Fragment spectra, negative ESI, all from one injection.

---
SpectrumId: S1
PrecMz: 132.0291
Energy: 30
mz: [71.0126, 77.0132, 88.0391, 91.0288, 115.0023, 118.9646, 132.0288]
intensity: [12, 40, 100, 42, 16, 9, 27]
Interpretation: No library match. Formula: undetermined. Mass differences fit CO2 to 88.0391. The spectrum may be mixed. Retention time: 1.0 min.

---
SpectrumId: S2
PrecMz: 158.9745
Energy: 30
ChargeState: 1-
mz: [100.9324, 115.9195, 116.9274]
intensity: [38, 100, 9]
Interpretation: Likely inorganic or metal-containing ion. Confidence 0.80. Retention time: 0.9 min.

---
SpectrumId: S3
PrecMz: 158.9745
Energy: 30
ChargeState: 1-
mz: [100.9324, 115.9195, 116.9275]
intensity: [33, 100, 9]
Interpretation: Likely inorganic or metal-containing ion. Confidence 0.80. Retention time: 0.9 min.

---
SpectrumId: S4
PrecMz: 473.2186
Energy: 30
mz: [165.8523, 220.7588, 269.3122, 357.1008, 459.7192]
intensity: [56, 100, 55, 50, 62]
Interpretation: Tentative composition C26H33O8-. Some main peaks are unassigned, so the spectrum may be mixed. Retention time: 0.9 min.

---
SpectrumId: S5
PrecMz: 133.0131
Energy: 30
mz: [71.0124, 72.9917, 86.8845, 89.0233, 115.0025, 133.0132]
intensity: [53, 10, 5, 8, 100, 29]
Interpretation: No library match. Formula: undetermined. Mass differences fit H2O to 115.0025, C2H4O2 to 72.9917. Retention time: 0.8 min.

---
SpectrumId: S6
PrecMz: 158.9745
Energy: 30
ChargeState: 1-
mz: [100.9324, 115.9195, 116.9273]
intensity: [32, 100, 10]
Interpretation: Likely inorganic or metal-containing ion. Confidence 0.80. Retention time: 0.8 min.

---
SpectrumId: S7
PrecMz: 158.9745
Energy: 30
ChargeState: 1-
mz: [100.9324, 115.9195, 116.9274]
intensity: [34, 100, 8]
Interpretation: Likely inorganic or metal-containing ion. Confidence 0.80. Retention time: 1.0 min.

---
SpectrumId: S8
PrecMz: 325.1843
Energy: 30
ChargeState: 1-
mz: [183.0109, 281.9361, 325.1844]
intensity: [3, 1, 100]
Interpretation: Ion formula C18H29O3S-; adduct and structure open. This scan alone may not settle the call. Retention time: 0.9 min.

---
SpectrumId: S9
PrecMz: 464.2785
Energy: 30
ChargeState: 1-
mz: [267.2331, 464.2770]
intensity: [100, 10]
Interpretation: A weak lead: LPE 17:1, C22H44NO7P, [M-H]-. Confidence 0.55. Retention time: 1.1 min.
Peak formulas, by exact mass: m/z 464.2770 C22H43NO7P- (precursor); m/z 267.2331 C17H31O2- (C5H12NO5P lost)

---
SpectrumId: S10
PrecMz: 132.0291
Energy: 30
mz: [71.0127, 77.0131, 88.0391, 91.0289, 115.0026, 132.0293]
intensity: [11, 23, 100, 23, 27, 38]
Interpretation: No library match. Formula: undetermined. Mass differences fit CO2 to 88.0391. The spectrum may be mixed. Retention time: 0.9 min.

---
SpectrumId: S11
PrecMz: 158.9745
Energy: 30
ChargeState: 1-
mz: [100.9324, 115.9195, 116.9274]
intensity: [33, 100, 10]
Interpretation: Likely inorganic or metal-containing ion. Confidence 0.80. Retention time: 0.8 min.

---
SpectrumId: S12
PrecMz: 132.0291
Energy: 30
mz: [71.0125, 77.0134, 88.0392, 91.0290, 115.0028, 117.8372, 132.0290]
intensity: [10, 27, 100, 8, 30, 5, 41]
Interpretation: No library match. Formula: undetermined. Mass differences fit NH3 to 115.0028, CO2 to 88.0392. Retention time: 0.8 min.

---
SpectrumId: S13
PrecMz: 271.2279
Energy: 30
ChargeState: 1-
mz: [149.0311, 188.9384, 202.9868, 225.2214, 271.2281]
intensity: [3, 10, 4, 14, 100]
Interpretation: Ion formula C16H31O3-; adduct and structure open. Retention time: 0.9 min.

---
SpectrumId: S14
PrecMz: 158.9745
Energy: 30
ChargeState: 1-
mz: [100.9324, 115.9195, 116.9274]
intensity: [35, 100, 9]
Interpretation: Likely inorganic or metal-containing ion. Confidence 0.80. Retention time: 0.9 min.

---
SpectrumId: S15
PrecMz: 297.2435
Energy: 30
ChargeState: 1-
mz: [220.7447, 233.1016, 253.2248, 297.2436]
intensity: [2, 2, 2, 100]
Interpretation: Ion formula C18H33O3-; adduct and structure open. This scan alone may not settle the call. Retention time: 1.0 min.

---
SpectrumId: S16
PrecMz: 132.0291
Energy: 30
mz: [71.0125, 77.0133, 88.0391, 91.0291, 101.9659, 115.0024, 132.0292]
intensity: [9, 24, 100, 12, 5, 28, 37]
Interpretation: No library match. Formula: undetermined. Mass differences fit NH3 to 115.0024, CO2 to 88.0391. Retention time: 0.8 min.

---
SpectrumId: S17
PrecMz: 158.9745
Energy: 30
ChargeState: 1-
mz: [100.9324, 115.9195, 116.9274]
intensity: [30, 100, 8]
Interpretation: Likely inorganic or metal-containing ion. Confidence 0.80. Retention time: 1.0 min.

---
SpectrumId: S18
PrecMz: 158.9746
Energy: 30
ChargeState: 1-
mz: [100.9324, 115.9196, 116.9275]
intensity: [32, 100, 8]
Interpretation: Likely inorganic or metal-containing ion. Confidence 0.80. Retention time: 1.0 min.

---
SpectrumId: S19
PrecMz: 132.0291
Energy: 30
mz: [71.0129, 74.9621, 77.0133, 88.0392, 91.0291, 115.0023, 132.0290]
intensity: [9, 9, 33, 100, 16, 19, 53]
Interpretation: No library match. Formula: undetermined. Mass differences fit CO2 to 88.0392. The spectrum may be mixed. Retention time: 1.0 min.

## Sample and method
Source: Homo sapiens
Mass spectrometer: Thermo Q Exactive HF hybrid Orbitrap
Preparation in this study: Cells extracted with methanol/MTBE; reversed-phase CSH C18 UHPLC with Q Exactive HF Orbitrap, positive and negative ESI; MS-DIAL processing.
Run details: treatment: fatty acid supplementation; time: 12 days; material: iPSC-derived cardiomyocytes; method: reversed phase C18, negative mode; genotype: HADHA mutant; mass range: lowmz
Title: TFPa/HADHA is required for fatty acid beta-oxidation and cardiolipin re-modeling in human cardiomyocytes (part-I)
